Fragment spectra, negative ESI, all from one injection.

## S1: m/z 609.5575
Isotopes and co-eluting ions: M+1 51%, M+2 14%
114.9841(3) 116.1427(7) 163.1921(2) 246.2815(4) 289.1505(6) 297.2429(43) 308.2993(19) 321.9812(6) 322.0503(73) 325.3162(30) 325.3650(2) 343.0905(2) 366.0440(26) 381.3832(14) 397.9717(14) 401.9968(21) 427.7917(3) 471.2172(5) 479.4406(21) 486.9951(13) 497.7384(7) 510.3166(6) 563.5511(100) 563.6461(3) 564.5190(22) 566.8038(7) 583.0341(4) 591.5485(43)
Ion formula probably C37H73N2O4-. RT = 14.1 min CE 20.

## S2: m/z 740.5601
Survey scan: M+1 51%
115.0035(6) [C4H3O4-] 143.0682(9) 196.0401(9) 239.2343(2) 241.2213(8) 255.2328(7) [C16H31O2-] 281.2510(9) 291.2301(9) 292.9678(5) 295.2547(2) 307.2666(12) 321.2803(100) 322.0596(2) 322.2848(16) 335.3008(12) 391.9974(7) 418.4733(2) 436.2951(5) 436.9890(4) 439.0233(5) 440.4392(2) 458.2849(5) 462.3004(8) 471.1644(3) 479.1602(4) 517.8092(2) 524.0994(1) 694.4607(5)
Ion formula probably C42H79NO7P-. This scan alone may not settle the call. Confidence 0.80. RT = 14.3 min CE 40.

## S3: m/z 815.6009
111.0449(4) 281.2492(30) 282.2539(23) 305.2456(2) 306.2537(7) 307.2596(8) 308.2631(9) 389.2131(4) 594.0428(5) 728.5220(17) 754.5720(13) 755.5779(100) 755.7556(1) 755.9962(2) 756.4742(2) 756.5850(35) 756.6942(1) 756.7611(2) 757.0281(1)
Ion formula probably C45H85NO9P-. What was isolated is the M+1 isotope of that ion. RT = 14.0 min CE 20.

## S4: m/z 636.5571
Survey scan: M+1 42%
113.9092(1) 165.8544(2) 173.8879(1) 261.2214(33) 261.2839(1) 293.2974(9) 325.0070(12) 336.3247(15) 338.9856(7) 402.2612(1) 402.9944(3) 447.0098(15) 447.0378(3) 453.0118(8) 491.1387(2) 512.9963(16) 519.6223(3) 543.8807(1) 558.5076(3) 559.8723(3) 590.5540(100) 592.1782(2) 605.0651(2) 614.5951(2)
The ion is C39H74NO5-. RT = 14.0 min CE 20.

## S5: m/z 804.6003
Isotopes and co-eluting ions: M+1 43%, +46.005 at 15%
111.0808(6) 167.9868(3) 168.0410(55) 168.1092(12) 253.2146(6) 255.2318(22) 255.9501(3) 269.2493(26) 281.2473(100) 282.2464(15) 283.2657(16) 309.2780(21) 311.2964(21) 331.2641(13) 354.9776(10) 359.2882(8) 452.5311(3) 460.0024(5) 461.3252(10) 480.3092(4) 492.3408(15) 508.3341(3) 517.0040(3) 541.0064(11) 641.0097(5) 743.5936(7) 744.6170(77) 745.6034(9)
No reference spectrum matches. No confident formula. RT = 14.3 min CE 40.

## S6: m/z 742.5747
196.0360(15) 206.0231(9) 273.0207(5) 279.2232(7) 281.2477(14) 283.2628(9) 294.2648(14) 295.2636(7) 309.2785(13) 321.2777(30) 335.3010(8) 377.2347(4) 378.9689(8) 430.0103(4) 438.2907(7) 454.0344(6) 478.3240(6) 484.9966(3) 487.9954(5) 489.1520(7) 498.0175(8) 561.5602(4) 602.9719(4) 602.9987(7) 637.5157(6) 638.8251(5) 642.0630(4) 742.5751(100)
Ion formula probably C42H81NO7P-. RT = 14.5 min CE 20.

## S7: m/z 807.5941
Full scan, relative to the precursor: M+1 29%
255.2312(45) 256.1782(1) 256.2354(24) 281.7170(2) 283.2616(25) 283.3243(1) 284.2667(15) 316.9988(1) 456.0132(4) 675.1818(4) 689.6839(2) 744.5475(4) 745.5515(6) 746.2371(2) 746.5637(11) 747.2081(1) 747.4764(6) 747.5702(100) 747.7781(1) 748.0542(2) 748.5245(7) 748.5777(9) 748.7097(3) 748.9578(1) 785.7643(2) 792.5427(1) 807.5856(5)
The ion is C43H85NO10P-. What was isolated is the M+1 isotope of that ion. RT = 14.2 min CE 20.

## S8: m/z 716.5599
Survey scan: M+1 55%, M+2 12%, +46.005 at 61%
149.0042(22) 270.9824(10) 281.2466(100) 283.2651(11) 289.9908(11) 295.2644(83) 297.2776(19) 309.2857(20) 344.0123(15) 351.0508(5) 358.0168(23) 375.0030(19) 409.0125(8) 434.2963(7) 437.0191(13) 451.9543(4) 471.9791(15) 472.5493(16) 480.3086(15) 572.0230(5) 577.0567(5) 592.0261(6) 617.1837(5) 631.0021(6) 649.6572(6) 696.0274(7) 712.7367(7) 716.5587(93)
Ion formula probably C40H79NO7P-. RT = 14.4 min CE 20.

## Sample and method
Instrument: Agilent 6560 Ion Mobility
Run type: pooled QC
Method: negative mode, DDA, reversed phase lipidomics
This injection: material: Kidney; chromatography: Reversed phase; Thermo Hypersil GOLD aQ (100 x 2.1mm,1.9um)
Study: Hypertonic stress promotes intracellular lipid accumulation via glutamine anaplerosis
